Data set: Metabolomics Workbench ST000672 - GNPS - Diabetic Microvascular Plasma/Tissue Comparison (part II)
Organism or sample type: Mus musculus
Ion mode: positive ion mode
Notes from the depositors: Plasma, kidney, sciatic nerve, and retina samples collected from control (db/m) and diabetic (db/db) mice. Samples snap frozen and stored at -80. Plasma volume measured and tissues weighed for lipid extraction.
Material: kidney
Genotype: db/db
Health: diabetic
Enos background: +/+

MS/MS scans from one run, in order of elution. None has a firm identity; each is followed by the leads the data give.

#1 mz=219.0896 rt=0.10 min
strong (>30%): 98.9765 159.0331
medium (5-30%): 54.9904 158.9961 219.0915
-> Likely metal adduct ion.

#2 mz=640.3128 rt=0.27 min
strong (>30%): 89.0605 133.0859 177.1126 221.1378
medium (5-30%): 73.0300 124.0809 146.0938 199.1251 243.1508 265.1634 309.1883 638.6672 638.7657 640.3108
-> Small ions: 89.0605 C4H9O2+.

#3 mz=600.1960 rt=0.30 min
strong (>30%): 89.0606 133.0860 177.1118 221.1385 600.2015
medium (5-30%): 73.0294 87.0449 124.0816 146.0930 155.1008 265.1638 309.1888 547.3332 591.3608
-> Small ions: 89.0606 C4H9O2+, 87.0449 C4H7O2+, 73.0294 C3H5O2+.

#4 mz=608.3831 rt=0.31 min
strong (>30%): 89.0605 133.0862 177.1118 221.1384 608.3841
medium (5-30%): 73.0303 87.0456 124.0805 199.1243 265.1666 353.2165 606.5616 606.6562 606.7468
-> Likely HO-PEG13-OH, OCCOCCOCCOCCOCCOCCOCCOCCOCCOCCOCCOCCOCCO (C26H54O14, [M+NH4]+). Class: Organooxygen compounds.
Peak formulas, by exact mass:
- m/z 89.0605 C4H9O2+ (*CCOCCO)
- m/z 133.0862 C6H13O3+ (*CCOCCOCCO)
- m/z 177.1118 C8H17O4+ (*CCOCCOCCOCCO)
- m/z 221.1384 C10H21O5+ (*CCOCCOCCOCCOCCO)
- m/z 265.1666 C12H25O6+ (*CCOCCOCCOCCOCCOCCO)
- m/z 608.3841 C26H58NO14+ (precursor)
Structure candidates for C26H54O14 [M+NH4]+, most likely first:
- HO-PEG13-OH, OCCOCCOCCOCCOCCOCCOCCOCCOCCOCCOCCOCCOCCO (0.85)
- something else (0.15)

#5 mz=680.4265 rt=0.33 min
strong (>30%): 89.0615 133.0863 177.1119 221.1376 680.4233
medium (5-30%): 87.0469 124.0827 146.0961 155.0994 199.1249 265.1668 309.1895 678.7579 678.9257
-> Small ions: 146.0961 C10H12N+.

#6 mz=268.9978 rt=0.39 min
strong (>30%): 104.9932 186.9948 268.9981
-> Probably not a sample metabolite as such: salt cluster ion, C6H9O6Na4+.

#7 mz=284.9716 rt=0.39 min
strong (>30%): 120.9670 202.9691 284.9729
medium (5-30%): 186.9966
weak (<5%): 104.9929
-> Likely inorganic or metal-containing ion.

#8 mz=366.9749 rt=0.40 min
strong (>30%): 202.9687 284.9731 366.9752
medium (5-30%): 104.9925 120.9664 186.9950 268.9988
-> Likely inorganic or metal-containing ion.

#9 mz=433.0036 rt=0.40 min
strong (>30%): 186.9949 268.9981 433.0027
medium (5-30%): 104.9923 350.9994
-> Probably not a sample metabolite as such: salt cluster ion, C10H15O10Na6+.

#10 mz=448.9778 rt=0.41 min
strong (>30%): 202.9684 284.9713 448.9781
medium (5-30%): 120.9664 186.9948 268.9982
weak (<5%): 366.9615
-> Likely inorganic or metal-containing ion.

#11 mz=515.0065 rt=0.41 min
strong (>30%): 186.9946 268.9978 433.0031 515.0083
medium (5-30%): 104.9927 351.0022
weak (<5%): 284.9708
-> Probably not a sample metabolite as such: salt cluster ion, C12H18O12Na7+.

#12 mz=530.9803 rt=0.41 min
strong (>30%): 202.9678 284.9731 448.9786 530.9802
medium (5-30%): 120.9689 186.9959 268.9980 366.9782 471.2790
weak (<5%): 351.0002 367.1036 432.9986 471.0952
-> Likely inorganic or metal-containing ion.

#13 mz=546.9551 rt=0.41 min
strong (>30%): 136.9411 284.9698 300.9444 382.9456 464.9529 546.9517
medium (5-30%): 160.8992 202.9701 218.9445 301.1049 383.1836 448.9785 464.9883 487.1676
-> Likely inorganic or metal-containing ion.

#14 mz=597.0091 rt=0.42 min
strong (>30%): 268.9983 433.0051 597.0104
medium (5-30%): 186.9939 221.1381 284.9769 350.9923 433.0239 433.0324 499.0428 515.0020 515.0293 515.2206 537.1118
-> Probably not a sample metabolite as such: salt cluster ion, C14H21O14Na8+. This scan alone may not settle the call.

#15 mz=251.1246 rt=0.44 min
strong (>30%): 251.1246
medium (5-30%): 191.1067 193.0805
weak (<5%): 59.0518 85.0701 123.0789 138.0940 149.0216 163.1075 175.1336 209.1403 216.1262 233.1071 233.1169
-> Ion formula probably C12H20NaO4+.

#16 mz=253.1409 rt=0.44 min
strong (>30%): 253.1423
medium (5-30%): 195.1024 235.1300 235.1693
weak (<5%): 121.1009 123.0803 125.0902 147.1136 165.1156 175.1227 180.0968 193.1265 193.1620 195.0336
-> Ion formula probably C12H22NaO4+.

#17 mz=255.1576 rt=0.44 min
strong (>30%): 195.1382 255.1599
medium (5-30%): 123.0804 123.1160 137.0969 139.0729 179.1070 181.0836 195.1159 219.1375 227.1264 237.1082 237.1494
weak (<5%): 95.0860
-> C14H23O4+; most likely C14H22O4 as [M+H]+. No structure assigned. This scan alone may not settle the call.
Peak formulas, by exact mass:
- m/z 95.0860 C7H11+ loss of C7H12O4
- m/z 123.0804 C8H11O+ loss of C6H12O3
- m/z 137.0969 C9H13O+ loss of C5H10O3
- m/z 179.1070 C11H15O2+ loss of C3H8O2
- m/z 195.1382 C12H19O2+ loss of C2H4O2
- m/z 219.1375 C14H19O2+ loss of 2 H2O
- m/z 237.1494 C14H21O3+ loss of H2O
- m/z 255.1599 C14H23O4+ (precursor)

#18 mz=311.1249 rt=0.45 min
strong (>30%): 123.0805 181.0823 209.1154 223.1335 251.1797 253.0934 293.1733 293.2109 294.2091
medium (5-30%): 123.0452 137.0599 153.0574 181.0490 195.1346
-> Ion formula probably C14H19N2O6+. The call may need more than this one scan.

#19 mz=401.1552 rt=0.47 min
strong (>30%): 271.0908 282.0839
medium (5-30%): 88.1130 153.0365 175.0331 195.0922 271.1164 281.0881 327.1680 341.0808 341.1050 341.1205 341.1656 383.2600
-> Small ions: 88.1130 C5H14N+.

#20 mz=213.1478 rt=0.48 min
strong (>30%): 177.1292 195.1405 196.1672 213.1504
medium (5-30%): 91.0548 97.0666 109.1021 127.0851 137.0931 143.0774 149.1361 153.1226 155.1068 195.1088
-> Ion formula C12H21O3+; adduct and structure open.

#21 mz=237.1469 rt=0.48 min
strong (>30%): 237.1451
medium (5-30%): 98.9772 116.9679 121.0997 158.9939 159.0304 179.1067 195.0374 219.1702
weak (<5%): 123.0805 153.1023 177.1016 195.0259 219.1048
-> Unassigned.

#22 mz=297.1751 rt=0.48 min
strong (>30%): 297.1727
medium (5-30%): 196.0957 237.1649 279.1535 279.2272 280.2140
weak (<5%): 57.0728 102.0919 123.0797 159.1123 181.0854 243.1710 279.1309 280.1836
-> Small ions: 102.0919 C5H12NO+.

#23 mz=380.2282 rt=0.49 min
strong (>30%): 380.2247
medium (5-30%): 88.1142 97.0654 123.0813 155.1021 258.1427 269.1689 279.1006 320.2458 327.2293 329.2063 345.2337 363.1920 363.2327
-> Small ions: 123.0813 C8H11O+, 97.0654 C6H9O+.

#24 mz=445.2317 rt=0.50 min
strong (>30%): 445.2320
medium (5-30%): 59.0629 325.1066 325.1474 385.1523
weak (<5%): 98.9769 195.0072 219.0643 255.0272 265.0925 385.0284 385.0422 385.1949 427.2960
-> Ion formula C24H33N2O6+; adduct and structure open. This ion alone may not settle the call.

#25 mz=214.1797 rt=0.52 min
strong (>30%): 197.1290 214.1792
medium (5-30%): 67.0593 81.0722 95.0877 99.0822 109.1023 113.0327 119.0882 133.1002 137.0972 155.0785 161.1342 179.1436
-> Ion formula C12H24NO2+; adduct and structure open.

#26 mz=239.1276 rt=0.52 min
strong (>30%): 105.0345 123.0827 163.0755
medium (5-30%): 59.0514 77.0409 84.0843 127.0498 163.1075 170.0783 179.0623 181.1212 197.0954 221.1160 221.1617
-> Small ions: 163.1075 C6H15N2O3+.

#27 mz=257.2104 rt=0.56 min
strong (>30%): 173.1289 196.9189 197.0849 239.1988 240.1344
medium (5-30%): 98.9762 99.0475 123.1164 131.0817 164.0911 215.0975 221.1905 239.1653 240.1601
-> Ion formula probably C15H29O3+.

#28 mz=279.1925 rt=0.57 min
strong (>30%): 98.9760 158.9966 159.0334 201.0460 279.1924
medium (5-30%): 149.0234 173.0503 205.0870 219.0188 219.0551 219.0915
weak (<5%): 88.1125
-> Ion formula probably C15H28NaO3+. This ion alone may not settle the call. Some main peaks are unassigned, so the spectrum may be mixed.

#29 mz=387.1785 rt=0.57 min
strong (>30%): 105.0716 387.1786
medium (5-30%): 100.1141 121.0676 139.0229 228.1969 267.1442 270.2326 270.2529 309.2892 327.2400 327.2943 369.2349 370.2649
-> C22H27O6+; most likely C22H26O6 as [M+H]+. No structure assigned.
